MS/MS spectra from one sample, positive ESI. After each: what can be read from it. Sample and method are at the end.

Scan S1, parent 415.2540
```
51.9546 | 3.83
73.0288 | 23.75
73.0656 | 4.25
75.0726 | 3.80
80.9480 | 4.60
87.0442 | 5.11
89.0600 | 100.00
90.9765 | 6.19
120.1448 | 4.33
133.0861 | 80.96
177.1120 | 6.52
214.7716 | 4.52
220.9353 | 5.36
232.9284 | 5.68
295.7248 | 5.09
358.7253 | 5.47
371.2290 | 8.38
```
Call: [M+H]+ of C18H38O10, probably Nonaethylene glycol, OCCOCCOCCOCCOCCOCCOCCOCCOCCO. Class: Organooxygen compounds. Estimated probability 0.88. Retention time: 3.1 min.
Chance of each structure for C18H38O10 [M+H]+: 0.88 Nonaethylene glycol, OCCOCCOCCOCCOCCOCCOCCOCCOCCO; 0.12 none of these
Peaks: m/z 371.2290 C16H35O9+ (loss of C2H4O); m/z 177.1120 C8H17O4+ (piece *CCOCCOCCOCCO); m/z 133.0861 C6H13O3+ (piece *CCOCCOCCO); m/z 89.0600 C4H9O2+ (piece *CCOCCO); m/z 87.0442 C4H7O2+; m/z 73.0656 C4H9O+; m/z 73.0288 C3H5O2+

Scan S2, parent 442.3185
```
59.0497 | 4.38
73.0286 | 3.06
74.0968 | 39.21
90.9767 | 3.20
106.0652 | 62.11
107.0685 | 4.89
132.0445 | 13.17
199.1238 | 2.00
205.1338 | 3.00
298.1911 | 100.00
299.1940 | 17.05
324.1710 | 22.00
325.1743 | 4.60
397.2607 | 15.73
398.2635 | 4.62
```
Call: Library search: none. No formula scored well. Neutral losses: C2H7N to 397.2607. By mass alone: 106.0652 C7H8N+, 74.0968 C4H12N+. Retention time: 4.8 min.

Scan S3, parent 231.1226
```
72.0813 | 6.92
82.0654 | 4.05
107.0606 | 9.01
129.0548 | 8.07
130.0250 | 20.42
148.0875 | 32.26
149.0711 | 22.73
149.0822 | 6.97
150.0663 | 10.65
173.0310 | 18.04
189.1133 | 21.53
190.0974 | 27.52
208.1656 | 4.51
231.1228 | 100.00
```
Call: Best ion formula, uncertain: C12H15N4O+. The call may need more than this one scan. Estimated probability 0.63. Retention time: 5.0 min.
Peaks: m/z 231.1228 C12H15N4O+ (precursor); m/z 190.0974 C10H12N3O+ (loss of C2H3N); m/z 189.1133 C10H13N4+ (loss of C2H2O); m/z 150.0663 C7H8N3O+ (loss of C5H7N); m/z 149.0822 C7H9N4+ (loss of C5H6O); m/z 149.0711 C8H9N2O+ (loss of C4H6N2); m/z 148.0875 C8H10N3+ (loss of C4H5NO); m/z 107.0606 C6H7N2+; m/z 82.0654 C5H8N+; m/z 72.0813 C4H10N+

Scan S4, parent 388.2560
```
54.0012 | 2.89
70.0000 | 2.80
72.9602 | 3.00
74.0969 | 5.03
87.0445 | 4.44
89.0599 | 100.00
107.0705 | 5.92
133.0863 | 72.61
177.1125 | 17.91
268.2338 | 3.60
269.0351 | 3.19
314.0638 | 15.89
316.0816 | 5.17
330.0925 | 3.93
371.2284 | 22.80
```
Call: [M+NH4]+ of C16H34O9, probably Octaethylene glycol, OCCOCCOCCOCCOCCOCCOCCOCCO. Class: Organooxygen compounds. Estimated probability 0.88. Retention time: 3.4 min.
Chance of each structure for C16H34O9 [M+NH4]+: 0.88 Octaethylene glycol, OCCOCCOCCOCCOCCOCCOCCOCCO; 0.12 none of these
Peaks: m/z 371.2284 C16H35O9+ (loss of NH3); m/z 177.1125 C8H17O4+ (piece *CCOCCOCCOCCO); m/z 133.0863 C6H13O3+ (piece *CCOCCOCCO); m/z 107.0705 C4H11O3+ (piece *OCCOCCO); m/z 89.0599 C4H9O2+ (piece *CCOCCO); m/z 87.0445 C4H7O2+

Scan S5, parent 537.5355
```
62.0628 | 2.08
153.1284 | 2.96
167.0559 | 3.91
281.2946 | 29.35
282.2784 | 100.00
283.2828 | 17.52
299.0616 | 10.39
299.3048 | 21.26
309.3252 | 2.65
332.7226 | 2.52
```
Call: Tentatively N-[2-(hexadecanoylamino)ethyl]hexadecanamide, CCCCCCCCCCCCCCCC(=O)NCCNC(=O)CCCCCCCCCCCCCCC or a related isomer (C34H68N2O2, [M+H]+). Class: Fatty Acyls. Estimated probability 0.51. Retention time: 5.1 min.
Chance of each structure for C34H68N2O2 [M+H]+: 0.42 N-[2-(hexadecanoylamino)ethyl]hexadecanamide, CCCCCCCCCCCCCCCC(=O)NCCNC(=O)CCCCCCCCCCCCCCC; 0.04 2-hexyl-N-[2-(2-hexyldecanoylamino)ethyl]decanamide, CCCCCCCCC(CCCCCC)C(=O)NCCNC(=O)C(CCCCCC)CCCCCCCC; 0.54 none of these
Peaks: m/z 299.3048 C18H39N2O+; m/z 282.2784 C18H36NO+; m/z 281.2946 C18H37N2+

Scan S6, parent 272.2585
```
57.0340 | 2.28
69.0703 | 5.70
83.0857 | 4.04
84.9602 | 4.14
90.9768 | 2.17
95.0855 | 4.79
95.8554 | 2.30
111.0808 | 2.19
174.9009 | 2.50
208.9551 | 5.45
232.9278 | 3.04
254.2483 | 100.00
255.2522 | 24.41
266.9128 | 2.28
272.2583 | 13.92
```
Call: Likely formula C16H33NO2 ([M+H]+, ion C16H34NO2+). Estimated probability 0.88. Retention time: 3.2 min.
Peaks: m/z 272.2583 C16H34NO2+ (precursor); m/z 254.2483 C16H32NO+ (loss of H2O); m/z 95.0855 C7H11+; m/z 83.0857 C6H11+; m/z 69.0703 C5H9+

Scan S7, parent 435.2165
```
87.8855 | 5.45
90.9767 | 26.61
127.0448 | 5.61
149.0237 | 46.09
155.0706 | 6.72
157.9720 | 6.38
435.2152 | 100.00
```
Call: Likely formula C23H32N4O2 ([M+K]+, ion C23H32KN4O2+). This ion alone may not settle the call. Estimated probability 0.89. Retention time: 4.8 min.

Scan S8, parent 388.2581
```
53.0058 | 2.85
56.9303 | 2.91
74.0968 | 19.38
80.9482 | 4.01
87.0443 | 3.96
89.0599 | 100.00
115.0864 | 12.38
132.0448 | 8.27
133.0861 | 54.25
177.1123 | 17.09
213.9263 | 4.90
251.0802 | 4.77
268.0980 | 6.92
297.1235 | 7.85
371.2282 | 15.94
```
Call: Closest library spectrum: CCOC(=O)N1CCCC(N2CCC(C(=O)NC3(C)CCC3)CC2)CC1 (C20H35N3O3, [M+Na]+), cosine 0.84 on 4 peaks; too weak to name it. No formula scored well. By mass alone: 115.0864 C5H11N2O+, 89.0599 C4H9O2+, 74.0968 C4H12N+. Often a marker: 89.0599 (polyethylene glycol unit); isomers are possible. Retention time: 4.7 min.

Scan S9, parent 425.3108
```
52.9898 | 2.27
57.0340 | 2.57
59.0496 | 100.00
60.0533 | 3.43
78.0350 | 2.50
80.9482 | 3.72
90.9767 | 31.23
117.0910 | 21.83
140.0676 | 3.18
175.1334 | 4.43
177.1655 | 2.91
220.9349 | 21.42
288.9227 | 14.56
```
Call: [M+H]+ of C21H44O8, probably PPG (7), CC(O)COC(C)COC(C)COC(C)COC(C)COC(C)COC(C)CO. Class: Organooxygen compounds. Estimated probability 0.73. Retention time: 3.7 min.
Chance of each structure for C21H44O8 [M+H]+: 0.73 PPG (7), CC(O)COC(C)COC(C)COC(C)COC(C)COC(C)COC(C)CO; 0.27 none of these
Peaks: m/z 175.1334 C9H19O3+; m/z 117.0910 C6H13O2+; m/z 59.0496 C3H7O+

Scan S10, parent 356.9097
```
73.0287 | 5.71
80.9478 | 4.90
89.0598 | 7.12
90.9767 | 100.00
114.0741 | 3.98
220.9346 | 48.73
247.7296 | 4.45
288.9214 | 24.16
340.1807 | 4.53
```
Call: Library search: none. No formula scored well. By mass alone: 89.0598 C4H9O2+, 73.0287 C3H5O2+. Retention time: 3.6 min.

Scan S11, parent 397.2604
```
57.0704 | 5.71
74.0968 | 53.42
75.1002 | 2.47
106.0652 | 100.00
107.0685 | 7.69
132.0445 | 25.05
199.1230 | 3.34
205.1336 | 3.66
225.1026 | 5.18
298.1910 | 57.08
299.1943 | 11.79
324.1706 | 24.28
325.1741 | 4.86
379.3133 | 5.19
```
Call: [M+H]+ of C23H32N4O2; best candidate, uncertain: CCCCNC(=O)Nc1ccc(Cc2ccc(NC(=O)NCCCC)cc2)cc1. Estimated probability 0.52. Retention time: 4.8 min.
Chance of each structure for C23H32N4O2 [M+H]+: 0.52 CCCCNC(=O)Nc1ccc(Cc2ccc(NC(=O)NCCCC)cc2)cc1; 0.13 CC(C)CNC(=O)Nc1ccc(Cc2ccc(NC(=O)NCC(C)C)cc2)cc1; 0.35 none of these
Peaks: m/z 324.1706 C19H22N3O2+ (loss of C4H11N); m/z 298.1910 C18H24N3O+ (loss of C5H9NO); m/z 225.1026 C14H13N2O+; m/z 132.0445 C8H6NO+; m/z 106.0652 C7H8N+; m/z 74.0968 C4H12N+; m/z 57.0704 C4H9+

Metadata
Acquired on: Q Exactive
Run type: blank
Method: C18 UHPLC, Q Exactive, positive mode
Dataset: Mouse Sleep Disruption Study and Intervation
Keywords: Sleep Disruption
Accession: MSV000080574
